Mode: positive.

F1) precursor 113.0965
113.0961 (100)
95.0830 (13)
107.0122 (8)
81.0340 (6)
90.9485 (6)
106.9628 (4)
Best ion formula, uncertain: C7H13O+. Eluted at 2.0 min.

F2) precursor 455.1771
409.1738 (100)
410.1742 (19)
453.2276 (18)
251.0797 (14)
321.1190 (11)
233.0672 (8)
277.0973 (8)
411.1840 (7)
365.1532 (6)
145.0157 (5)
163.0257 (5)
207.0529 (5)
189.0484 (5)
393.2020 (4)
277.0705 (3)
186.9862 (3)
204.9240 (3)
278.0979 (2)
Reads as metal adduct ion. (p = 0.56). Eluted at 2.5 min.

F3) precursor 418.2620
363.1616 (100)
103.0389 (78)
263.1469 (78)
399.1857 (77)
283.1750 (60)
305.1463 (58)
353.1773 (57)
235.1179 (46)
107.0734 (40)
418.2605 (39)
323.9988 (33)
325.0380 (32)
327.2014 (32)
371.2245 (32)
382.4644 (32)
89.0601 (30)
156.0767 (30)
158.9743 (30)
Fragments with one fitting formula: 103.0389 C4H7O3+, 89.0601 C4H9O2+. Eluted at 2.6 min.

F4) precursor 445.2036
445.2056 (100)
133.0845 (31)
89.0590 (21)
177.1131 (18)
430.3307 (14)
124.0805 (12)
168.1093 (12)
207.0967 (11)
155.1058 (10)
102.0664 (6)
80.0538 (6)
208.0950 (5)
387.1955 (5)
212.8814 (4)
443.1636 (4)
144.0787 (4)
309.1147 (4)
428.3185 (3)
Fragments with one fitting formula: 89.0590 C4H9O2+. Eluted at 3.7 min.

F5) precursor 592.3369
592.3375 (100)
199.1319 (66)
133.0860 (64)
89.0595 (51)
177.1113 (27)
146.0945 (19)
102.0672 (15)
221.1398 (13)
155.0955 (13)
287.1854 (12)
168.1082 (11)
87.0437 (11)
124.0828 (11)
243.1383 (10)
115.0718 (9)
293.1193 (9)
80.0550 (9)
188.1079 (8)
Best ion formula, uncertain: C28H50NO12+. A better scan would help confirm this. (p = 0.70). Eluted at 4.1 min.
Assigned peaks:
  592.3375: precursor
  293.1193: C22H15N+•
  287.1854: C15H27O5+
  243.1383: C16H19O2+
  221.1398: C13H19NO2+•
  199.1319: C11H19O3+
  89.0595: C4H9O2+
  87.0437: C4H7O2+

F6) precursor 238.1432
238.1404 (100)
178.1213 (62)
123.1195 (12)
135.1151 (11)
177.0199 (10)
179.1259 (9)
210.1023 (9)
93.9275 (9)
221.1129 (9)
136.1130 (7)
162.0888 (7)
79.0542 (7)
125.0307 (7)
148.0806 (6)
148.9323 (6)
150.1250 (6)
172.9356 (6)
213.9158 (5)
Losses from the precursor: C2H4O2 to 178.1213. Fragments with one fitting formula: 79.0542 C6H7+. Ranked ion formulas (unconfirmed): C13H20NO3+, score 0.26. Eluted at 4.5 min.

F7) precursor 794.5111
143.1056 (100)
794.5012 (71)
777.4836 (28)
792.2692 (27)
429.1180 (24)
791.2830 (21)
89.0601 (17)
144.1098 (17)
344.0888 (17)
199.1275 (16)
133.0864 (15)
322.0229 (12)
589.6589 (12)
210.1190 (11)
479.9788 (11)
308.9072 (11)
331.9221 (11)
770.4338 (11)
Losses from the precursor: NH3 to 777.4836. Fragments with one fitting formula: 89.0601 C4H9O2+. Eluted at 4.5 min.

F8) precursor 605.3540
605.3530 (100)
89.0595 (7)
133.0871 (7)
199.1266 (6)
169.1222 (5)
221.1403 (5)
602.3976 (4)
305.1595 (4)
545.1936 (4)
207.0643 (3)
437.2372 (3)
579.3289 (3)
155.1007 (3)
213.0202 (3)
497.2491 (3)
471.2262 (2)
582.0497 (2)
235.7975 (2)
Best ion formula, uncertain: C30H53O12+. Eluted at 4.7 min.

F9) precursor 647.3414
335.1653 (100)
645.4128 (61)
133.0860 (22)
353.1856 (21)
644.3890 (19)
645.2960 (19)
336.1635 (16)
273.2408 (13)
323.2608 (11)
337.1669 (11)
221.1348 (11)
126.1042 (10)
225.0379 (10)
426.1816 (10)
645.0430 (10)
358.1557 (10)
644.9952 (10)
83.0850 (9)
Best ion formula, uncertain: C35H51O11+. A better scan would help confirm this. Eluted at 5.2 min.

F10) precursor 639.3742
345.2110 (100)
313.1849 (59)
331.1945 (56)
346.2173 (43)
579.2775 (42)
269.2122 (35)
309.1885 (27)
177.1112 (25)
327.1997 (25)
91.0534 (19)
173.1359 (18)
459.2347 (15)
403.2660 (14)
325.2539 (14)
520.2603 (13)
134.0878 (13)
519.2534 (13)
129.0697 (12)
Fragments with one fitting formula: 129.0697 C10H9+, 91.0534 C7H7+. Eluted at 5.4 min.

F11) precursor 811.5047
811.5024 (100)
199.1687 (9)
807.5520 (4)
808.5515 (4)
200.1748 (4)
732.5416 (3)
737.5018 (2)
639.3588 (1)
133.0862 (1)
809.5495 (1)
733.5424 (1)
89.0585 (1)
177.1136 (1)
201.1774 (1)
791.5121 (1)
[M+Na]+ of C38H76O16; best candidate, uncertain: CCCCCCCCCC(=O)OCCOCCOCCOCCOCCOCCOCCOCCOCCOCCOCCOCCOCCOCCO. Eluted at 5.6 min.

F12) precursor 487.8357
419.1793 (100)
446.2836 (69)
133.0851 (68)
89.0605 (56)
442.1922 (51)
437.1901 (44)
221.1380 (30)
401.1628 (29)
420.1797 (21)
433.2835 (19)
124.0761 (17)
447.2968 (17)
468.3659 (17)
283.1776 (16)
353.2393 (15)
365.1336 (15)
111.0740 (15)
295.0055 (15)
Fragments with one fitting formula: 124.0761 C7H10NO+, 89.0605 C4H9O2+. Eluted at 5.7 min.

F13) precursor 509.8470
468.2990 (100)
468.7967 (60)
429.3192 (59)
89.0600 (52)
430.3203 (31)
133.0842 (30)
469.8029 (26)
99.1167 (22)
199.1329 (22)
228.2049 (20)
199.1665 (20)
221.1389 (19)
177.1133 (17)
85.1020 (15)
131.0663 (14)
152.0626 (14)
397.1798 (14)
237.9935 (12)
Fragments with one fitting formula: 99.1167 C7H15+, 89.0600 C4H9O2+, 85.1020 C6H13+. Eluted at 5.7 min.

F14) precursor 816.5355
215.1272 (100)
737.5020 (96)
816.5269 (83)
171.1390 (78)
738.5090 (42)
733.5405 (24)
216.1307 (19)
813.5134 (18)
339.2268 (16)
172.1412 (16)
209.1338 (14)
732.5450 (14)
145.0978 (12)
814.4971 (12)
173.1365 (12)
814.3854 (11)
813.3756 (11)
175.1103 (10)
Best ion formula, uncertain: C39H78NO16+. A better scan would help confirm this. Eluted at 5.8 min.

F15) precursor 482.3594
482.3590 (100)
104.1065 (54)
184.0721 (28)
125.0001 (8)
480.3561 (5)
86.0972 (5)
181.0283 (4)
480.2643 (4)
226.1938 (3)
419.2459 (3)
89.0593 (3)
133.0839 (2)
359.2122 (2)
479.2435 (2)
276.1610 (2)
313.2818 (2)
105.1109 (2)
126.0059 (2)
Probably LPC O-16:0, C24H52NO6P, as [M+H]+. A better scan would help confirm this. (p = 0.84). Eluted at 6.0 min.
Assigned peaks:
  482.3590: precursor
  184.0721: C5H15NO4P+
  125.0001: C2H6O4P+
  104.1065: C5H14NO+
  86.0972: C5H12N+

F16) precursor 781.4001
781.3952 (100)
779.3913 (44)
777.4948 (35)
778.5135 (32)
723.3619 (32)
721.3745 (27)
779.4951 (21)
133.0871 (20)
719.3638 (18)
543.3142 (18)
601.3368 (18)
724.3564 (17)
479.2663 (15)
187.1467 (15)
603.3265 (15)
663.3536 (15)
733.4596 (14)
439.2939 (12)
Losses from the precursor: C2H4O2 to 721.3745, C6H12O6 to 601.3368. Eluted at 6.0 min.

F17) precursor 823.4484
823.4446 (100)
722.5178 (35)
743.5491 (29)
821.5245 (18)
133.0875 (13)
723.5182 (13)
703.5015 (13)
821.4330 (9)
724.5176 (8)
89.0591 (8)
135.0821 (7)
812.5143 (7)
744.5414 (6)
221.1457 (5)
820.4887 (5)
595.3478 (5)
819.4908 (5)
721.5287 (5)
Fragments with one fitting formula: 89.0591 C4H9O2+. Eluted at 6.1 min.

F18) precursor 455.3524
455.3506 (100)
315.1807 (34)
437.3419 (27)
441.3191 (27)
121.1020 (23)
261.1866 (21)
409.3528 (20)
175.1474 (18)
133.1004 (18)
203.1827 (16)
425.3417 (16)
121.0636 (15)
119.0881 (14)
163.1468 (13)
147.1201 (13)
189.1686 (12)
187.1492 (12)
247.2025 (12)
The ion is C30H47O3+. Eluted at 6.4 min.

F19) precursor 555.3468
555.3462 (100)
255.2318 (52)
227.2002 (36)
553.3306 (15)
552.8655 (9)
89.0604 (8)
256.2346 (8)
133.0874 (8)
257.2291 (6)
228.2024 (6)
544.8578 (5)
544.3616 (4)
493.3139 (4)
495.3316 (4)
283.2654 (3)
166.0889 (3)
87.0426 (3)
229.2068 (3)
Fragments with one fitting formula: 89.0604 C4H9O2+. Eluted at 6.7 min.

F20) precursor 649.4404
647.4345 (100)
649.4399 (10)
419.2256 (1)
Best ion formula, uncertain: C34H67KNaO7+. Another ion of the same compound would help confirm this. Much of the strong signal is not assigned to this ion. Eluted at 6.9 min.

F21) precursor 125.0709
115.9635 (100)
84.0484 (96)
The ion is C6H9N2O+. A better scan would help confirm this. Eluted at 7.2 min.

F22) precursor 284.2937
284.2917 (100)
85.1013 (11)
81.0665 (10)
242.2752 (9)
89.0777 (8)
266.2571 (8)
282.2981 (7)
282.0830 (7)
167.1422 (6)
Best ion formula, uncertain: C18H38NO+. Eluted at 7.4 min.

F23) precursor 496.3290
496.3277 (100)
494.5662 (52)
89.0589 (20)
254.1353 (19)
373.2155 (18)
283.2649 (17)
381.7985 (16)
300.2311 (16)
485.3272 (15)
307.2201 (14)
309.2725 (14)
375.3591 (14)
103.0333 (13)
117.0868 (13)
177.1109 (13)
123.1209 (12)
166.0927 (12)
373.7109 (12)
Best ion formula, uncertain: C27H46NO7+. This spectrum alone may not be enough to confirm it. Eluted at 7.7 min.

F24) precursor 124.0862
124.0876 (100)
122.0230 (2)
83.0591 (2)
The ion is C6H10N3+. A better scan would help confirm this. Eluted at 7.8 min.

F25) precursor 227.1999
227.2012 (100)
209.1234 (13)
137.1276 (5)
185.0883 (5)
Best ion formula, uncertain: C14H27O2+. A better scan would help confirm this. Eluted at 8.1 min.

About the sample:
Source: Homo sapiens
Mass spectrometer: maXis
Study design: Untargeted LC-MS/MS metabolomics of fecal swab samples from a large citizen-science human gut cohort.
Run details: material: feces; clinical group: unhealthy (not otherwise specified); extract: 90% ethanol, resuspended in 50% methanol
Project: AmericanGut3K dataset
MassIVE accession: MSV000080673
